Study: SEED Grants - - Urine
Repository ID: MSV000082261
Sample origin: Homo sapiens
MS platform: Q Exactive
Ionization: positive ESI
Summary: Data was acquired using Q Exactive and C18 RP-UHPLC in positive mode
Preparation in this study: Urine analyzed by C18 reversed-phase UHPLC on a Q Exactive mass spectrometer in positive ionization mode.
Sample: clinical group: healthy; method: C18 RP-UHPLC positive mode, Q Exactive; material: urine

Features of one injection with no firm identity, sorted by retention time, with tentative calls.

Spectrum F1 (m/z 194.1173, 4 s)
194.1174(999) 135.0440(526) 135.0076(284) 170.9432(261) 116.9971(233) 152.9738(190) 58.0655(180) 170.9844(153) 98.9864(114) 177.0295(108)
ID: Ion formula C11H16NO2+; adduct and structure open.

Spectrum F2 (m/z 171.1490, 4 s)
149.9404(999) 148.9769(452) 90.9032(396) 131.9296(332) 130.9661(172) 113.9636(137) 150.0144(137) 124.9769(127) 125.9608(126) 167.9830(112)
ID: Ion formula probably C9H19N2O+. This scan alone may not settle the call. Much of the strong signal is not assigned to this ion.

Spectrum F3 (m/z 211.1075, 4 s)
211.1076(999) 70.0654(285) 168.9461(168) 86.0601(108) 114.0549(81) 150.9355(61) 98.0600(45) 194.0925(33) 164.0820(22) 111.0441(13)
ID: Tentatively Cyclic-Pro-hyp, O=C1C2CC(O)CN2C(=O)C2CCCN12 or a related isomer (C10H14N2O3, [M+H]+). (p = 0.61).
Possible structures for C10H14N2O3 [M+H]+ (probability): Cyclic-Pro-hyp, O=C1C2CC(O)CN2C(=O)C2CCCN12: 0.61; other: 0.39
Peak assignments: m/z 211.1076 C10H15N2O3+ (precursor); m/z 114.0549 C5H8NO2+; m/z 111.0441 C6H7O2+; m/z 98.0600 C5H8NO+; m/z 86.0601 C4H8NO+; m/z 70.0654 C4H8N+

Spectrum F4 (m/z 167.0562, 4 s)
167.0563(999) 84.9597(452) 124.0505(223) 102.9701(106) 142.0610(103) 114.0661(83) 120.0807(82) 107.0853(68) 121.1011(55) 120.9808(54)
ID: Ion C6H7N4O2+, likely [M+H]+ of C6H6N4O2; structure open.

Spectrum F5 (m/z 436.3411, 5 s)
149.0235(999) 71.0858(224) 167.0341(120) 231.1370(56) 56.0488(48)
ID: Ion C26H46NO4+, likely [M+NH4]+ of C26H42O4; structure open. (p = 0.93).
Possible structures for C26H42O4 [M+NH4]+ (probability): Dinonyl phthalate, CCCCCCCCCOC(=O)c1ccccc1C(=O)OCCCCCCCCC: 0.11; Octyl decyl phthalate, CCCCCCCCCCOC(=O)c1ccccc1C(=O)OCCCCCCCC: 0.05; 1-O-heptyl 2-O-undecyl benzene-1,2-dicarboxylate, CCCCCCCCCCCOC(=O)c1ccccc1C(=O)OCCCCCCC: 0.04; bis(2-ethylheptyl) benzene-1,2-dicarboxylate, CCCCCC(CC)COC(=O)c1ccccc1C(=O)OCC(CC)CCCCC: 0.03; other: 0.77
Peak assignments: m/z 231.1370 C15H19O2+; m/z 167.0341 C8H7O4+; m/z 149.0235 C8H5O3+; m/z 71.0858 C5H11+

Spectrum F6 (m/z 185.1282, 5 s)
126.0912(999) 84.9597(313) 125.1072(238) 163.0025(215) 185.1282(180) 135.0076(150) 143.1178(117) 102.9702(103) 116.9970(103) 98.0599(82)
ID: Ion C9H17N2O2+, likely [M+H]+ of C9H16N2O2; structure open. (p = 0.76).
Possible structures for C9H16N2O2 [M+H]+ (probability): N-[3-(2-oxopyrrolidin-1-yl)propyl]acetamide, CC(=O)NCCCN1CCCC1=O: 0.46; other: 0.54
Peak assignments: m/z 185.1282 C9H17N2O2+ (precursor); m/z 143.1178 C7H15N2O+; m/z 126.0912 C7H12NO+; m/z 125.1072 C7H13N2+; m/z 98.0599 C5H8NO+

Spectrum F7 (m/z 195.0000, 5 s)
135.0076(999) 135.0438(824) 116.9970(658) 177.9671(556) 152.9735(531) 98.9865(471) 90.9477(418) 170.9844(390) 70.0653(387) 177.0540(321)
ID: Probably not a sample metabolite as such: calcium adduct ion, CaC4H11O4S+. (p = 0.53)

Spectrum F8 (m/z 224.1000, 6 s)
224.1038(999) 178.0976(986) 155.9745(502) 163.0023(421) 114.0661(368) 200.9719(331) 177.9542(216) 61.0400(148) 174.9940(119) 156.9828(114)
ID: Fragments with one fitting formula: 114.0661 C4H8N3O+.

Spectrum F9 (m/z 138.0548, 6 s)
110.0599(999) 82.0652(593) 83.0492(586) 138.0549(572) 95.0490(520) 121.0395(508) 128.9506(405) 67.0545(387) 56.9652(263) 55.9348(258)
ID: Ion formula probably C7H8NO2+. (p = 0.88).
Peak assignments: m/z 138.0549 C7H8NO2+ (precursor); m/z 110.0599 C6H8NO+; m/z 95.0490 C6H7O+; m/z 83.0492 C5H7O+; m/z 82.0652 C5H8N+; m/z 67.0545 C5H7+

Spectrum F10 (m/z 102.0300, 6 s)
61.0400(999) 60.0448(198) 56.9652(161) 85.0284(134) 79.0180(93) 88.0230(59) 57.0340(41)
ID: Fragments with one fitting formula: 85.0284 C4H5O2+.

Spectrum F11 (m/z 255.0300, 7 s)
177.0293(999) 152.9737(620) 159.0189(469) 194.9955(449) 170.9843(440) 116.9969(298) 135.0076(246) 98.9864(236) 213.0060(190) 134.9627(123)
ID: Likely inorganic or metal-containing ion. This scan alone may not settle the call. (p = 0.64)

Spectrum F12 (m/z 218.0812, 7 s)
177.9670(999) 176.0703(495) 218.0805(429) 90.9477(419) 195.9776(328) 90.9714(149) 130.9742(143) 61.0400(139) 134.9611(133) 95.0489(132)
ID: Ion formula probably C12H12NO3+. Much of the strong signal is not assigned to this ion.

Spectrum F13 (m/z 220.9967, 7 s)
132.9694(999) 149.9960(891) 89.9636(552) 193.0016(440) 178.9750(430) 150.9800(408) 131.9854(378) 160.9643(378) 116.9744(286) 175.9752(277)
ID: Likely inorganic or metal-containing ion. (p = 0.80)

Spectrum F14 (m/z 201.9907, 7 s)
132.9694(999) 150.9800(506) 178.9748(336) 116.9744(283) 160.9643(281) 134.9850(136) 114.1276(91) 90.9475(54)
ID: Likely inorganic or metal-containing ion. (p = 0.80)

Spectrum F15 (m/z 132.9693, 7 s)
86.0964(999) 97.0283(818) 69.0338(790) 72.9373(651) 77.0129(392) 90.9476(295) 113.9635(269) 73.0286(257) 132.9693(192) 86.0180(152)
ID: Unassigned.

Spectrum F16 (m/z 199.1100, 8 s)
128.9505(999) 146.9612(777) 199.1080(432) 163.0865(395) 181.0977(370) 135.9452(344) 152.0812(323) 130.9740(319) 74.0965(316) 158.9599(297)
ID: Fragments with one fitting formula: 74.0965 C4H12N+.

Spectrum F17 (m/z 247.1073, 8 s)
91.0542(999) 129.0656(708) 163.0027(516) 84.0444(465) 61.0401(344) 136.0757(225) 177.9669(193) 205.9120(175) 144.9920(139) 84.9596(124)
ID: [M+H]+ of C13H14N2O3; probably Antineoplaston A10, O=C1CCC(NC(=O)Cc2ccccc2)C(=O)N1 or a near isomer. (p = 0.79).
Possible structures for C13H14N2O3 [M+H]+ (probability): Antineoplaston A10, O=C1CCC(NC(=O)Cc2ccccc2)C(=O)N1: 0.48; O=C1CCC(NC(=O)C2=CC=CCC=C2)C(=O)N1: 0.04; other: 0.48
Peak assignments: m/z 136.0757 C8H10NO+; m/z 129.0656 C5H9N2O2+; m/z 91.0542 C7H7+; m/z 84.0444 C4H6NO+

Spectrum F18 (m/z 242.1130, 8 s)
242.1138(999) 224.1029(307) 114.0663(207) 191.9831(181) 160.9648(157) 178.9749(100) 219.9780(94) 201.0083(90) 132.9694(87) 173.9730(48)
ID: Losses from the precursor: H2O to 224.1029. Fragments with one fitting formula: 114.0663 C4H8N3O+.

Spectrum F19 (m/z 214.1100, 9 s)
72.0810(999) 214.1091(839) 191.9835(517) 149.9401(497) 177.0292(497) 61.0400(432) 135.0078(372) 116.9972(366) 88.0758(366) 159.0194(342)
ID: Fragments with one fitting formula: 72.0810 C4H10N+.

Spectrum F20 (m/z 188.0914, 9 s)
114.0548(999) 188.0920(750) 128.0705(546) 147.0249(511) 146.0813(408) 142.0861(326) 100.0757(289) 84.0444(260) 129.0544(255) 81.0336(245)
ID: Ion C8H14NO4+, likely [M+H]+ of C8H13NO4; structure open. (p = 0.79).
Peak assignments: m/z 188.0920 C8H14NO4+ (precursor); m/z 146.0813 C6H12NO3+; m/z 142.0861 C7H12NO2+; m/z 129.0544 C6H9O3+; m/z 128.0705 C6H10NO2+; m/z 114.0548 C5H8NO2+; m/z 100.0757 C5H10NO+; m/z 84.0444 C4H6NO+; m/z 81.0336 C5H5O+

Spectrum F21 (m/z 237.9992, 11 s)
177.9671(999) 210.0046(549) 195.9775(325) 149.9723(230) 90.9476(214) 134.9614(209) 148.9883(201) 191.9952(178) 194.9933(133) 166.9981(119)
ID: Likely inorganic or metal-containing ion. (p = 0.80)

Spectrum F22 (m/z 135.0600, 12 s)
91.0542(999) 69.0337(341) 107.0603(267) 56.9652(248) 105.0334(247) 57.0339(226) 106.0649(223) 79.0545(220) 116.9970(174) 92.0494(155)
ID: Fragments with one fitting formula: 57.0339 C3H5O+.

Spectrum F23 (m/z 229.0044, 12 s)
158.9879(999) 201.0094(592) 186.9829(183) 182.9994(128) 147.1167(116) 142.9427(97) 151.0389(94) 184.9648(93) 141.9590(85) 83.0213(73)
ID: Losses from the precursor: CO to 201.0094, CH2O2 to 182.9994.

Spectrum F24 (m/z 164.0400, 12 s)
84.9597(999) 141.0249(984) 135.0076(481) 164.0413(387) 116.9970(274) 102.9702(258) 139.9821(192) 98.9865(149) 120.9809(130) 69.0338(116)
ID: No annotation.

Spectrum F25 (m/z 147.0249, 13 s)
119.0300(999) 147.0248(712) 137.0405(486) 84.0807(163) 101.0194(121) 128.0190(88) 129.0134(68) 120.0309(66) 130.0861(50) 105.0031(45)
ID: Probably not a sample metabolite as such: magnesium adduct ion, MgC2H7N2O4+. (p = 0.55)

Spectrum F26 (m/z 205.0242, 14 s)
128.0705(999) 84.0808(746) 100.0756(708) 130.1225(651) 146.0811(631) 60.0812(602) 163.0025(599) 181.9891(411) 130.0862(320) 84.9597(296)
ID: Probably not a sample metabolite as such: calcium adduct ion, CaC3H9N4O4+. This scan alone may not settle the call. (p = 0.80)

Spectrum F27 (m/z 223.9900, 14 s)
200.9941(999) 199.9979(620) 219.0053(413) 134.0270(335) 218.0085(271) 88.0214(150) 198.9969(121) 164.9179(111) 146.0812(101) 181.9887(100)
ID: Losses from the precursor: C3H9N to 164.9179.

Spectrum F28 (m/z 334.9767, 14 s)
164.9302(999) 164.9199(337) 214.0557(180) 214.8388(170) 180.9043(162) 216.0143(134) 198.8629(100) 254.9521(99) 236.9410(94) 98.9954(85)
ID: Likely inorganic or metal-containing ion. (p = 0.65)

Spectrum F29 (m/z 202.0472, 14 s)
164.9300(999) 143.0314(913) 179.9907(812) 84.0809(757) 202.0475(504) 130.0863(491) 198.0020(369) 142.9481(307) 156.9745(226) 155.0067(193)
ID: Ion formula probably C9H9NNaO3+. This ion alone may not settle the call. Much of the strong signal is not assigned to this ion.

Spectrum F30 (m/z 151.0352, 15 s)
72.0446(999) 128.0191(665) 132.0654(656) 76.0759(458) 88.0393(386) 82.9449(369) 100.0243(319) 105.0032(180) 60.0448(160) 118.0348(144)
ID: Probably not a sample metabolite as such: magnesium adduct ion, MgC5H7N2O2+. This scan alone may not settle the call. (p = 0.77)
